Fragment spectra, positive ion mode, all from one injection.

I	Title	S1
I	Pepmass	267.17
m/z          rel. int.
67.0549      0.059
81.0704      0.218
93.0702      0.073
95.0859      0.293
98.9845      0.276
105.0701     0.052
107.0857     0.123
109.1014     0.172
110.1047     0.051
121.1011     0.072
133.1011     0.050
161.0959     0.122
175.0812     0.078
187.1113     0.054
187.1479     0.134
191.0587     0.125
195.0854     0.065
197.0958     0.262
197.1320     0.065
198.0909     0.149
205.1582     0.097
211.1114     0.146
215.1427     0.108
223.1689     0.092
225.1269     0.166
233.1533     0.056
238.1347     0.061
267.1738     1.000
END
Fragments with one fitting formula: 121.1011 C9H13+, 109.1014 C8H13+, 107.0857 C8H11+, 95.0859 C7H11+, 93.0702 C7H9+. Observed at 41.3 min.

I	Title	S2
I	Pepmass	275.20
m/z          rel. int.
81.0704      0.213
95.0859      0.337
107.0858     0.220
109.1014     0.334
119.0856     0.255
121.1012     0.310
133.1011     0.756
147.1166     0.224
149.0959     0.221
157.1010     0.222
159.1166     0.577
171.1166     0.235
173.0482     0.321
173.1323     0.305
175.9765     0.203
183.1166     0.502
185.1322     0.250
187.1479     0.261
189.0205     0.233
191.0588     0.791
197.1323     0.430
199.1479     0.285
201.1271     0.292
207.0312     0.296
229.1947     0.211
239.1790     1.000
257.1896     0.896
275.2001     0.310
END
Fragments with one fitting formula: 159.1166 C12H15+, 133.1011 C10H13+, 121.1012 C9H13+, 109.1014 C8H13+, 95.0859 C7H11+. Observed at 41.4 min.

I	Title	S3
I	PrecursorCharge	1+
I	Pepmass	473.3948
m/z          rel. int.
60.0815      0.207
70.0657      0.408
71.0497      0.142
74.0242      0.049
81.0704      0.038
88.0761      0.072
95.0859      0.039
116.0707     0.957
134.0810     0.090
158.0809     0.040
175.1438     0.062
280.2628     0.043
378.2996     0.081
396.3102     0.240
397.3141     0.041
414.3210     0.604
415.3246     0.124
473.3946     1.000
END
Fragments with one fitting formula: 134.0810 C5H12NO3+, 116.0707 C5H10NO2+. Observed at 41.4 min.

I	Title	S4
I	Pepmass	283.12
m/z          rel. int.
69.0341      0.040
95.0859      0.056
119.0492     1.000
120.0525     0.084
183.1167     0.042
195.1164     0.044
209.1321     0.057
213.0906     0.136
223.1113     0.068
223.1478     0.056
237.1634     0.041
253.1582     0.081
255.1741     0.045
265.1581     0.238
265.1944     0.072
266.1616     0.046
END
Fragments with one fitting formula: 95.0859 C7H11+. Observed at 41.4 min.

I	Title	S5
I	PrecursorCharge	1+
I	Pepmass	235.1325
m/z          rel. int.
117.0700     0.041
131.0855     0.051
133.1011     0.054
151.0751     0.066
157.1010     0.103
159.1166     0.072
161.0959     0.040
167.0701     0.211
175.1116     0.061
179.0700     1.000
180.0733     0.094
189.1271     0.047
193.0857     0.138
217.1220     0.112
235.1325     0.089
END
Fragments with one fitting formula: 167.0701 C9H11O3+, 159.1166 C12H15+, 157.1010 C12H13+, 151.0751 C9H11O2+, 133.1011 C10H13+. Observed at 41.4 min.

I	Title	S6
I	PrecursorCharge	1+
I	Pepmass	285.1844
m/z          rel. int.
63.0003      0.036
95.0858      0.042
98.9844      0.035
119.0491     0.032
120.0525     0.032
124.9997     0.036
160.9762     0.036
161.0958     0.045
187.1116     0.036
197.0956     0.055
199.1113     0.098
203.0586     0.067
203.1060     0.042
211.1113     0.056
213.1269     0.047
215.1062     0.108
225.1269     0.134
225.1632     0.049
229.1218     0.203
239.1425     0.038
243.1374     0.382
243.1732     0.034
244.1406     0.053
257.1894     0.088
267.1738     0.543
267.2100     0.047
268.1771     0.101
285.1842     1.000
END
Fragments with one fitting formula: 95.0858 C7H11+. Observed at 41.6 min.

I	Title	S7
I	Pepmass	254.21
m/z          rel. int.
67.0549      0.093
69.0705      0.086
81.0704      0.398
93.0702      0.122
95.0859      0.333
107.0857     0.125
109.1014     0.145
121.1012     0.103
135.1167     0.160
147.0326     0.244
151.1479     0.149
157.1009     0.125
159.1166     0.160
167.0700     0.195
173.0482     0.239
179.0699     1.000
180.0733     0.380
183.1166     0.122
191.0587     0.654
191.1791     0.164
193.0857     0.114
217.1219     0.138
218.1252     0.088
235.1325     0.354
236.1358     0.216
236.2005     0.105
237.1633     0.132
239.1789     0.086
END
Fragments with one fitting formula: 151.1479 C11H19+, 135.1167 C10H15+, 109.1014 C8H13+, 107.0857 C8H11+, 95.0859 C7H11+. Observed at 41.4 min.

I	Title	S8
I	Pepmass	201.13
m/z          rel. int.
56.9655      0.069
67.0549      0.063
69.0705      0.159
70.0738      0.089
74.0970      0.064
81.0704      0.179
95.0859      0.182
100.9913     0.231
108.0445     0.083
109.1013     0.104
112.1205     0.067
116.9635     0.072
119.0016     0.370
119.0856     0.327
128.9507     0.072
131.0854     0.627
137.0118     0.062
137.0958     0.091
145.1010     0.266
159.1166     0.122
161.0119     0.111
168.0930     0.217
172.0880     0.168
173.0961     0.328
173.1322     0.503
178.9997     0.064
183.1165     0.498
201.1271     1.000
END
Fragments with one fitting formula: 109.1013 C8H13+, 95.0859 C7H11+. Observed at 41.6 min.

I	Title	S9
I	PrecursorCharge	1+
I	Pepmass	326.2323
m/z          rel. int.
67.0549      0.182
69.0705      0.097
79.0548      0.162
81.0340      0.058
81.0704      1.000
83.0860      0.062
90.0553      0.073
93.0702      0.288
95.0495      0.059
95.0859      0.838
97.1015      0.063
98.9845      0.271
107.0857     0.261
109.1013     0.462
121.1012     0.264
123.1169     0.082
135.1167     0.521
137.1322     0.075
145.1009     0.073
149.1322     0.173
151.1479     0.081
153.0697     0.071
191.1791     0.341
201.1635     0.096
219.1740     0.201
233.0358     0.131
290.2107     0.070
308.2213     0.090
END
Fragments with one fitting formula: 135.1167 C10H15+, 121.1012 C9H13+, 109.1013 C8H13+, 95.0859 C7H11+, 93.0702 C7H9+. Observed at 41.6 min.

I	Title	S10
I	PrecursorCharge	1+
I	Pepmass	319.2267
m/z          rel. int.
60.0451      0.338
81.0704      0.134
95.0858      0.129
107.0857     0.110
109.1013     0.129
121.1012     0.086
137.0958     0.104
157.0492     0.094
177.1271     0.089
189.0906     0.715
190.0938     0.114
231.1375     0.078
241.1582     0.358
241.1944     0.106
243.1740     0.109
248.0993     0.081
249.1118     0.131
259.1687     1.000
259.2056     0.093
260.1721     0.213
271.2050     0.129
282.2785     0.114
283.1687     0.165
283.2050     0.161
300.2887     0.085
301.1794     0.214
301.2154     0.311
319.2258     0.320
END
Fragments with one fitting formula: 137.0958 C9H13O+, 121.1012 C9H13+, 109.1013 C8H13+, 107.0857 C8H11+, 95.0858 C7H11+. Observed at 41.5 min.

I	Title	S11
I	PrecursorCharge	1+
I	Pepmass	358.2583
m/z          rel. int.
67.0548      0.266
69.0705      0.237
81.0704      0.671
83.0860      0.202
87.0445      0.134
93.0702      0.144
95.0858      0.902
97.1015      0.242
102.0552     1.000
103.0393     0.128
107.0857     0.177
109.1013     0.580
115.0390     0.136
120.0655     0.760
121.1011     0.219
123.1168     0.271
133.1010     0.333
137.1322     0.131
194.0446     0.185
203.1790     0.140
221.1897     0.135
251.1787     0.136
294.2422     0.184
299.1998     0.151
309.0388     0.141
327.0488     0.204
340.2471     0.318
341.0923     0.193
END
Fragments with one fitting formula: 133.1010 C10H13+, 120.0655 C4H10NO3+, 109.1013 C8H13+, 102.0552 C4H8NO2+, 95.0858 C7H11+. Observed at 41.4 min.

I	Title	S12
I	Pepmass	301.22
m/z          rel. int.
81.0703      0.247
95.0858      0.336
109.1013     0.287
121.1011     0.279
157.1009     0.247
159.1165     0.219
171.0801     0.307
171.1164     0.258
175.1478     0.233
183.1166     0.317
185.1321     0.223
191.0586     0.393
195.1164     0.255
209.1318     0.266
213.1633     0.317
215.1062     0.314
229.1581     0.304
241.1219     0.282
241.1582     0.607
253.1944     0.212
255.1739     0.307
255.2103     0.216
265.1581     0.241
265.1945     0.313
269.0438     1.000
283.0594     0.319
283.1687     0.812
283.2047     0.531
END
Fragments with one fitting formula: 109.1013 C8H13+, 95.0858 C7H11+. Observed at 41.4 min.

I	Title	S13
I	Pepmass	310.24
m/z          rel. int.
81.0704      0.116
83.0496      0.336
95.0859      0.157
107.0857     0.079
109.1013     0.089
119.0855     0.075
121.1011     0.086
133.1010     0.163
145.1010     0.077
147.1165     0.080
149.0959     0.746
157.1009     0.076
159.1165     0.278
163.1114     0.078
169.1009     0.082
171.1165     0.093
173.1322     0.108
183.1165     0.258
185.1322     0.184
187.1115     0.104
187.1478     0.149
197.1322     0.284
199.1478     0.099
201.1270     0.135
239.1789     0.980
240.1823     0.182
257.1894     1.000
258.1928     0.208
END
Fragments with one fitting formula: 109.1013 C8H13+, 107.0857 C8H11+, 95.0859 C7H11+. Observed at 41.4 min.

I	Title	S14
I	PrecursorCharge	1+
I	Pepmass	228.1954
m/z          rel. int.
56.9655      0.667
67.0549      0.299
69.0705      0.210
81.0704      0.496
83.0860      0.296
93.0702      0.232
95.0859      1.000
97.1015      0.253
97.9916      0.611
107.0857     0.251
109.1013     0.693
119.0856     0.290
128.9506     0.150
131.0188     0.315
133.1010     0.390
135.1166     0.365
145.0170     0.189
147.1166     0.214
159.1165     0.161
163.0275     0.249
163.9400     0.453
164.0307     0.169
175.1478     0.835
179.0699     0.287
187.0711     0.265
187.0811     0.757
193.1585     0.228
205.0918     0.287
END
Fragments with one fitting formula: 109.1013 C8H13+, 97.1015 C7H13+, 95.0859 C7H11+. Observed at 41.3 min.

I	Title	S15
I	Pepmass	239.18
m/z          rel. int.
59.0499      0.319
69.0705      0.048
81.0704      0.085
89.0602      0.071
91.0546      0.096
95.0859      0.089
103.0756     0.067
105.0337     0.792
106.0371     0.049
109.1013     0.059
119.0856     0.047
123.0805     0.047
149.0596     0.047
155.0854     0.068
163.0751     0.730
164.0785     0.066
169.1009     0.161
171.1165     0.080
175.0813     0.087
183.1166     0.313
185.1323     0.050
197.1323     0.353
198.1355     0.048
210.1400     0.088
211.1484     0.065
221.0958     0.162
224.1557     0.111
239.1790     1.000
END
Fragments with one fitting formula: 171.1165 C13H15+, 169.1009 C13H13+, 155.0854 C12H11+, 109.1013 C8H13+, 95.0859 C7H11+. Observed at 41.3 min.

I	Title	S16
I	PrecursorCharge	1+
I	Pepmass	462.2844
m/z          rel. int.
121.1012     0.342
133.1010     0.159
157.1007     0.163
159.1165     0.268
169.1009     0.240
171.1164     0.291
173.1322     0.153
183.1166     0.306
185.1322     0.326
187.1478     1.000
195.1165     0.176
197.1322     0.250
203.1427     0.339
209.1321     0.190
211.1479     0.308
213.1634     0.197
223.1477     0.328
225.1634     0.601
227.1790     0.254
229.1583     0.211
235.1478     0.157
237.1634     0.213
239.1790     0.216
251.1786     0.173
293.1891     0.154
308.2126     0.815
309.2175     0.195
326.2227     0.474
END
Fragments with one fitting formula: 171.1164 C13H15+, 169.1009 C13H13+, 159.1165 C12H15+, 157.1007 C12H13+, 121.1012 C9H13+. Observed at 41.5 min.

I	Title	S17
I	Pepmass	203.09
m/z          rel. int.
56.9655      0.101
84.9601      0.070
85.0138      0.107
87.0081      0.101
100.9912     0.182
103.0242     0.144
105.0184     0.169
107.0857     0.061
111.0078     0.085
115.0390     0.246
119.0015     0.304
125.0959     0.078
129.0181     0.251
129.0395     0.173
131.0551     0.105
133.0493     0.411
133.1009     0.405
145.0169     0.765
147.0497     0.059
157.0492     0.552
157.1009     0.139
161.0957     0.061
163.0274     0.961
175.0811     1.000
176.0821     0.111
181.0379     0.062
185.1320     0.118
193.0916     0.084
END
Fragments with one fitting formula: 157.0492 C7H9O4+, 133.1009 C10H13+, 133.0493 C5H9O4+, 129.0181 C5H5O4+, 115.0390 C5H7O3+. Observed at 41.5 min.

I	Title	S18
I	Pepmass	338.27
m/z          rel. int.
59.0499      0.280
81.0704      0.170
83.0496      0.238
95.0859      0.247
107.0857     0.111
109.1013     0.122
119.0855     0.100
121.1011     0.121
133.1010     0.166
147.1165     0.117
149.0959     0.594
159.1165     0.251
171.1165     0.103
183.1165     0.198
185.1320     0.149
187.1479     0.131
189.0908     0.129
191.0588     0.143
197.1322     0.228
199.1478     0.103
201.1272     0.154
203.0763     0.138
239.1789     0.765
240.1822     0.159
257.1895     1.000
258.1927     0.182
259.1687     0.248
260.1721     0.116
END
Fragments with one fitting formula: 149.0959 C10H13O+, 133.1010 C10H13+, 121.1011 C9H13+, 109.1013 C8H13+, 95.0859 C7H11+. Observed at 41.5 min.

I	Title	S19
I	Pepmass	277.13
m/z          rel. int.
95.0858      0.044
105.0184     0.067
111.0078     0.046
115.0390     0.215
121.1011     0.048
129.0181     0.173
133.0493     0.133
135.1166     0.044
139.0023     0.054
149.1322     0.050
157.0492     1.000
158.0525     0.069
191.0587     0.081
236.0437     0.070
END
Fragments with one fitting formula: 129.0181 C5H5O4+, 115.0390 C5H7O3+, 105.0184 C3H5O4+. Observed at 41.5 min.

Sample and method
Organism or sample type: Aspergillus wentii
Mass spectrometer: Q Exactive
Study: FAC-MS A terreus
Tags: FAC-MS
Accession: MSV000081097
